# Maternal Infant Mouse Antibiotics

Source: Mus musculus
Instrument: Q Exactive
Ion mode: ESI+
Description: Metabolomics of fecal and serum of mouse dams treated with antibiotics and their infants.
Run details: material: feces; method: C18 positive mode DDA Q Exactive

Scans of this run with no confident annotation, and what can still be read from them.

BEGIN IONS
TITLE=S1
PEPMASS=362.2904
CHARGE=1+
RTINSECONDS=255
67.055 47 C5H7+
81.070 41 C6H9+
109.101 68 C8H13+
125.096 42 C8H13O+
149.133 42 C11H17+
155.107 100 C9H15O2+
173.117 93 C9H17O3+ (loss of C10H23NO2)
187.133 89 C10H19O3+ (loss of C9H21NO2)
195.138 52 C12H19O2+ (loss of C7H21NO3)
277.217 69 C18H29O2+ (loss of CH11NO3)
END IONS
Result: C19H40NO5+; most likely C19H36O5 as [M+NH4]+. No structure assigned. Class: Fatty Acyls.

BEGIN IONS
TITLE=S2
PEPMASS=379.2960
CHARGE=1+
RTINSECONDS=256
70.066 37 C4H8N+
72.081 69 C4H10N+
119.086 23 C9H11+
157.102 20 C12H13+
185.096 44 C13H13O+ (loss of C9H26N2O2)
227.180 24
255.175 100
326.248 25 C22H32NO+ (loss of 2 H2O + NH3)
343.275 21 C22H35N2O+ (loss of 2 H2O)
361.286 46 C22H37N2O2+ (loss of H2O)
END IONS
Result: C22H39N2O3+; most likely C22H38N2O3 as [M+H]+. No structure assigned.

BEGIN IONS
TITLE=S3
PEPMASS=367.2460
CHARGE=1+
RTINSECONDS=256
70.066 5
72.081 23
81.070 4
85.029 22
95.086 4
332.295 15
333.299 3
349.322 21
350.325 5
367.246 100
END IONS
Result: Small ions: 95.086 C7H11+, 85.029 C4H5O2+, 81.070 C6H9+, 72.081 C4H10N+, 70.066 C4H8N+. No confident formula. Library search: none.

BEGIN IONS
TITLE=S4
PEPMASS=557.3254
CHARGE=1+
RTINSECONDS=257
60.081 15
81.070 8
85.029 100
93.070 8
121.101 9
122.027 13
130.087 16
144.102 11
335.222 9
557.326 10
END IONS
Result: Small ions: 144.102 C7H14NO2+, 130.087 C6H12NO2+, 121.101 C9H13+, 93.070 C7H9+, 85.029 C4H5O2+, 81.070 C6H9+, 60.081 C3H10N+. No confident formula. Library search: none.

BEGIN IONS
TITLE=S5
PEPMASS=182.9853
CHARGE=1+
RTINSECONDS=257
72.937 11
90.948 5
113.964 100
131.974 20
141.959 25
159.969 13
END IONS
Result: Reads as inorganic or metal-containing ion.

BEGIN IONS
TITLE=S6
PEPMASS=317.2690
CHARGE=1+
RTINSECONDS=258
69.070 78 C5H9+
81.070 69 C6H9+
83.086 71 C6H11+
95.086 52 C7H11+
97.065 100 C6H9O+
97.101 72 C7H13+
109.065 77 C7H9O+
111.117 52 C8H15+
121.101 58 C9H13+ (loss of C9H24O4)
249.185 49
END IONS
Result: [M+H]+ of C18H36O4; probably 9,10-Dihydroxystearic acid, CCCCCCCCC(O)C(O)CCCCCCCC(=O)O or a near isomer. Class: Fatty Acyls.

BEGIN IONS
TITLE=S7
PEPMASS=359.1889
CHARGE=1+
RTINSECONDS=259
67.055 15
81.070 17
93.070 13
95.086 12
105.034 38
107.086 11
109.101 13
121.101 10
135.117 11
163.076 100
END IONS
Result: Small ions: 135.117 C10H15+, 121.101 C9H13+, 109.101 C8H13+, 107.086 C8H11+, 95.086 C7H11+, 93.070 C7H9+, 81.070 C6H9+, 67.055 C5H7+. Formula candidates: C18H31O5S+ (score 0.37, explains 97%); C21H28ClN2O+ (score 0.23, explains 93%). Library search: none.

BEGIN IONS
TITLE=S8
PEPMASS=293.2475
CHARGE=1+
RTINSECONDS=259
67.055 61 C5H7+
81.070 100 C6H9+
93.070 16 C7H9+
95.086 92 C7H11+ (loss of C12H22O2)
107.086 15 C8H11+ (loss of C11H22O2)
109.101 38 C8H13+ (loss of C11H20O2)
121.101 19 C9H13+ (loss of C10H20O2)
123.117 19 C9H15+ (loss of C10H18O2)
277.144 16
293.247 14 precursor
END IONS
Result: A weak lead: FA 18:3 methyl ester, C19H32O2, [M+H]+.

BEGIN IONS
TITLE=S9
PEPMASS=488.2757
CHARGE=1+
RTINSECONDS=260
69.070 4 C5H9+
70.066 19 C4H8N+
86.097 89 C5H12N+
87.100 4
116.071 100 C5H10NO2+
117.074 5
165.091 7 C10H13O2+
END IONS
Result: Ion formula probably C26H38N3O6+. Class: Carboxylic acids and derivatives.

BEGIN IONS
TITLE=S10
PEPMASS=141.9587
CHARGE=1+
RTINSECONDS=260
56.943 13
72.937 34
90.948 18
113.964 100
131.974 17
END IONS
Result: Reads as inorganic or metal-containing ion.

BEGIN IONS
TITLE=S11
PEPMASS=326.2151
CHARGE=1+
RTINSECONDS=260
69.070 22 C5H9+
81.070 100 C6H9+
93.070 20 C7H9+
95.086 55 C7H11+
109.101 40 C8H13+
121.101 39 C9H13+
122.027 52 C3H8NO2S+
123.117 25 C9H15+
135.117 20 C10H15+ (loss of C8H17NO2S)
149.133 43 C11H17+ (loss of C7H15NO2S)
END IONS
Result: Tentatively S-farnesylcysteine, CC(C)=CCCC(C)=CCCC(C)=CCSCC(N)C(=O)O (C18H31NO2S, [M+H]+). Class: Prenol lipids.
Chance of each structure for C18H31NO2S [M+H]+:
  S-farnesylcysteine, CC(C)=CCCC(C)=CCCC(C)=CCSCC(N)C(=O)O 0.70
  CC(C)=CCCC(C)=CCCC(C)=CCNC(CS)C(=O)O 0.08
  not listed 0.22

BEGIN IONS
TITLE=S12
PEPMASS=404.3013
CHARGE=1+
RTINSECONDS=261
67.055 100 C5H7+
81.070 95 C6H9+
93.070 44 C7H9+
95.086 52 C7H11+
109.101 86 C8H13+
114.092 81
147.081 48 C10H11O+
191.107 46 C12H15O2+
228.048 94
229.144 95 C12H21O4+ (loss of C9H21NO2)
END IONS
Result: Composition C21H42NO6+; not identified further. A better scan would help confirm this.

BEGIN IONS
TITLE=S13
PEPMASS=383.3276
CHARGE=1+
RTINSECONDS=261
72.081 100 C4H10N+
81.070 25 C6H9+
85.029 38 C4H5O2+
95.086 22 C7H11+
121.101 26 C9H13+
325.201 39
348.291 35 C22H38NO2+ (loss of H2O + NH3)
365.317 69 C22H41N2O2+ (loss of H2O)
368.316 37
383.327 41 precursor
END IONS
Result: C22H43N2O3+; most likely C22H42N2O3 as [M+H]+. No structure assigned. A better scan would help confirm this.

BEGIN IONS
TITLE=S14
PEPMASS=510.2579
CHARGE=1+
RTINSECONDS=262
86.097 11 C5H12N+
138.053 67 C5H9NNaO2+
187.037 14 C9H8NaO3+
251.137 17 C11H20N2NaO3+
254.115 32 C14H17NNaO2+
300.121 46 C15H19NNaO4+
367.200 16 C20H28N2NaO3+ (loss of C6H9NO3)
413.205 53 C21H30N2NaO5+ (loss of C5H7NO)
414.208 14
510.258 100 precursor
END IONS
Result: C26H37N3NaO6+; most likely C26H37N3O6 as [M+Na]+. No structure assigned.

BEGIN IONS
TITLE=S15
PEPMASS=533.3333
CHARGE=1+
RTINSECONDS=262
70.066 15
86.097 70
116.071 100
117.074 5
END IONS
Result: Small ions: 116.071 C5H10NO2+, 86.097 C5H12N+, 70.066 C4H8N+. No confident formula. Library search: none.

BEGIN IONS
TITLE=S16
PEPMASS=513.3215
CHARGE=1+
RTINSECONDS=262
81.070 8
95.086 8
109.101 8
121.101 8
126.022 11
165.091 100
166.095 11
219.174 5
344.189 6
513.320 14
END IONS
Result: Formula candidates: C31H45O6+ (score 0.70, explains 83%). Under C31H45O6+: main product ions: 219.174 C15H23O+, 165.091 C10H13O2+, 121.101 C9H13+, 109.101 C8H13+, 95.086 C7H11+, 81.070 C6H9+. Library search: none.

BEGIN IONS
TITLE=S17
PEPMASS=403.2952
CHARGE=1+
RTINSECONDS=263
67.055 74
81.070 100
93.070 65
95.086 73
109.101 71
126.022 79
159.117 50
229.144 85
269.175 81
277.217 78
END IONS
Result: Small ions: 159.117 C12H15+, 109.101 C8H13+, 95.086 C7H11+, 93.070 C7H9+, 81.070 C6H9+, 67.055 C5H7+. No confident formula. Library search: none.

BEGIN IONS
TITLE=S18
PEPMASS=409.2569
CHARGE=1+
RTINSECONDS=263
67.055 8 C5H7+
81.070 10 C6H9+
95.086 11 C7H11+
109.101 9 C8H13+
119.086 7 C9H11+
121.101 6 C9H13+
133.101 8 C10H13+
189.164 7 C14H21+
279.232 22 C18H31O2+ (loss of C3H7NaO4)
409.257 100 precursor
END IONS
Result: C21H38NaO6+; most likely C21H38O6 as [M+Na]+. No structure assigned. Another ion of the same compound would help confirm this.

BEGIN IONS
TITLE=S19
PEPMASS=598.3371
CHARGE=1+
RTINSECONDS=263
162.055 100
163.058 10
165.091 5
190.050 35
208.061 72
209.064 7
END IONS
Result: Small ions: 165.091 C10H13O2+. No confident formula. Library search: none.

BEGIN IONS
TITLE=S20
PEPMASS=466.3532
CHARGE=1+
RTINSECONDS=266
81.070 23 C6H9+
95.086 18 C7H11+
114.092 41
131.118 25
175.112 22 C12H15O+
184.074 21 C9H12O4+•
245.191 15 C17H25O+
403.296 100
404.299 29
413.306 15 C27H41O3+ (loss of 2 H2O + NH3)
END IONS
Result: Composition C27H48NO5+; not identified further. Class: Steroids and steroid derivatives. A better scan would help confirm this.

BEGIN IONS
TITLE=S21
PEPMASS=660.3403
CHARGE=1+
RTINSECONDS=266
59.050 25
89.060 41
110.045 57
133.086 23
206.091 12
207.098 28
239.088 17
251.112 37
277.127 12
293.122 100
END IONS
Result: Small ions: 133.086 C6H13O3+, 89.060 C4H9O2+, 59.050 C3H7O+. No confident formula. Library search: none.

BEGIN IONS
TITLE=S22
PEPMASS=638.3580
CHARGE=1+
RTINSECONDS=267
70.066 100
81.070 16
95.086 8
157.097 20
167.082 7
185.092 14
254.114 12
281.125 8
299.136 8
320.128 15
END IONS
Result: Small ions: 167.082 C8H11N2O2+, 157.097 C7H13N2O2+, 95.086 C7H11+, 81.070 C6H9+, 70.066 C4H8N+. No confident formula. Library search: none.

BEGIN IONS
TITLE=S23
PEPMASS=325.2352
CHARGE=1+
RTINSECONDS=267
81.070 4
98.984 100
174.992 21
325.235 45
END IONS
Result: Ion formula probably C17H34NaO4+. A better scan would help confirm this.

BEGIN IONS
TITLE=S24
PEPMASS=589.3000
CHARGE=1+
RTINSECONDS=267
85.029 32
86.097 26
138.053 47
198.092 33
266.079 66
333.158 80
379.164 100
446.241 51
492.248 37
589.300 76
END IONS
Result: Small ions: 86.097 C5H12N+, 85.029 C4H5O2+. No confident formula. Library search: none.

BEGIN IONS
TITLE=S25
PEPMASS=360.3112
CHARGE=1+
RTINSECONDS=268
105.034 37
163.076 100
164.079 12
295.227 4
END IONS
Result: Formula candidates: C20H42NO4+ (score 0.69, explains 77%). The first would be C20H38O4 as [M+NH4]+. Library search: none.

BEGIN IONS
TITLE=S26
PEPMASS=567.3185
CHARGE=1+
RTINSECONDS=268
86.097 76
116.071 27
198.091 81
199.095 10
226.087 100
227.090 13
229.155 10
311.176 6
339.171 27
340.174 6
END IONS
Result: Small ions: 116.071 C5H10NO2+, 86.097 C5H12N+. Formula candidates: C31H43N4O6+ (score 0.18, explains 92%). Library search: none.

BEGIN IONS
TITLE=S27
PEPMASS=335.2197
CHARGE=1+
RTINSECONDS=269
69.070 2 C5H9+
81.070 1 C6H9+
83.086 2 C6H11+
95.086 2 C7H11+
97.065 2 C6H9O+
123.081 2 C8H11O+
133.101 1 C10H13+
149.060 2 C9H9O2+ (loss of C9H23NaO2)
150.063 2
335.220 100 precursor
END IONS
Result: A weak lead: FA 18:2;O2, C18H32O4, [M+Na]+.

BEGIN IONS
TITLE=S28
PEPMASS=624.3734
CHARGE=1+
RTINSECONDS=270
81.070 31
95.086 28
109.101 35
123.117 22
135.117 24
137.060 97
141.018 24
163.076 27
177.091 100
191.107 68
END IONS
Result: Small ions: 141.018 C6H5O4+, 137.060 C8H9O2+, 135.117 C10H15+, 123.117 C9H15+, 109.101 C8H13+, 95.086 C7H11+, 81.070 C6H9+. Formula candidates: C33H54NO10+ (score 0.20, explains 100%). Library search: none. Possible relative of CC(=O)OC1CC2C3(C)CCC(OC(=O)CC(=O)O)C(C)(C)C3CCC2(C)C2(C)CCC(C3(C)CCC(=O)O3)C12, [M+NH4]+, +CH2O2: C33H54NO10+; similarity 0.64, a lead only.

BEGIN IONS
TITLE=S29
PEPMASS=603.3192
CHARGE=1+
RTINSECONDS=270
81.070 14 C6H9+
95.086 14 C7H11+
116.071 62 C5H10NO2+
120.081 100 C8H10N+
180.102 21 C10H14NO2+
194.118 35 C11H16NO2+
214.048 48
263.140 16 C14H19N2O3+
313.191 21 C19H25N2O2+
315.171 18 C18H23N2O3+
END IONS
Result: Ion formula probably C34H43N4O6+. The call may need more than this one scan.

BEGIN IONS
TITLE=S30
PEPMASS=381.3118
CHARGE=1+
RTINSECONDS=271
69.070 27 C5H9+
72.081 36 C4H10N+
75.027 100
85.029 65 C4H5O2+
151.076 98 C9H11O2+
191.107 47 C12H15O2+ (loss of C10H26N2O)
230.158 63
231.161 28
257.190 78
363.301 37 C22H39N2O2+ (loss of H2O)
END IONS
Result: Ion formula probably C22H41N2O3+.

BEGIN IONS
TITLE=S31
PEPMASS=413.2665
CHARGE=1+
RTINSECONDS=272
60.081 21
67.055 11 C5H7+
69.070 12 C5H9+
81.070 14 C6H9+
85.029 100 C4H5O2+
95.086 17 C7H11+
109.101 13 C8H13+
121.101 17 C9H13+
135.117 9 C10H15+
413.267 53 precursor
END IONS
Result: Ion formula probably C24H38NaO4+. A better scan would help confirm this.
Chance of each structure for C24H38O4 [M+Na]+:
  3a,7k-chenodeoxy-cholic-acid, CC(CCC(=O)O)C1CCC2C3C(=O)CC4CC(O)CCC4(C)C3CCC12C 0.08
  12alpha-hydroxy-3-oxo-5beta-cholan-24-oate, CC(CCC(=O)O)C1CCC2C3CCC4CC(=O)CCC4(C)C3CC(O)C12C 0.04
  not listed 0.88

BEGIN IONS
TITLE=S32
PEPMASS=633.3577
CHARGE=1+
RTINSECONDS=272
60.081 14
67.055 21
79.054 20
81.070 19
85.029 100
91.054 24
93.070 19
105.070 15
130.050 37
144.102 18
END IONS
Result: Formula candidates: C34H53N2O7S+ (score 0.53, explains 100%). Under C34H53N2O7S+: fragments: 144.102 C7H14NO2+, 130.050 C5H8NO3+, 105.070 C8H9+, 93.070 C7H9+, 91.054 C7H7+, 85.029 C4H5O2+, 81.070 C6H9+, 79.054 C6H7+, 67.055 C5H7+, 60.081 C3H10N+. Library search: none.

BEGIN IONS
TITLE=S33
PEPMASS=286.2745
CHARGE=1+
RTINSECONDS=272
56.050 8 C3H6N+
60.045 5 C2H6NO+
67.055 7 C5H7+
69.070 6 C5H9+
81.070 7 C6H9+
95.086 9 C7H11+ (loss of C10H25NO2)
238.253 15 C16H32N+ (loss of CH4O2)
250.253 10 C17H32N+ (loss of 2 H2O)
268.264 100 C17H34NO+ (loss of H2O)
269.267 18
END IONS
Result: C17H36NO2+; most likely C17H35NO2 as [M+H]+. No structure assigned. Class: Organooxygen compounds.

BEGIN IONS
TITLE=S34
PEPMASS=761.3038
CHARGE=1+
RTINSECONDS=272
241.134 100 C15H17N2O+
242.137 14
283.145 5 C17H19N2O2+
299.139 87 C17H19N2O3+
300.142 16
301.156 8 C17H21N2O3+
457.160 6 C23H25N2O8+
475.172 48 C23H27N2O9+
476.175 11
END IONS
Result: C39H45N4O12+; most likely C39H44N4O12 as [M+H]+. No structure assigned. Class: Tetrapyrroles and derivatives.
Chance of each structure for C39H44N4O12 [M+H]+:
  Bilirubin glucuronide, C=CC1=C(C)C(=Cc2[nH]c(Cc3[nH]c(C=C4NC(=O)C(C)=C4C=C)c(C)c3CCC(=O)O)c(CCC(=O)OC3OC(C(=O)O)C(O)C(O)C3O)c2C)NC1=O 0.25
  mono(glucosyluronic acid)bilirubin, C=CC1=C(C)C(=Cc2[nH]c(Cc3[nH]c(C=C4NC(=O)C(C)=C4C=C)c(C)c3CCC(=O)OC3OC(C(=O)O)C(O)C(O)C3O)c(CCC(=O)O)c2C)NC1=O 0.21
  C=CC1=C(C)C(=Cc2[nH]c(Cc3[nH]c(C=C4NC(=O)C(C)=C4C=C)c(C)c3CCC(=O)O)c(CCC(=O)OC3C(O)OC(C(=O)O)C(O)C3O)c2C)NC1=O 0.06
  not listed 0.48
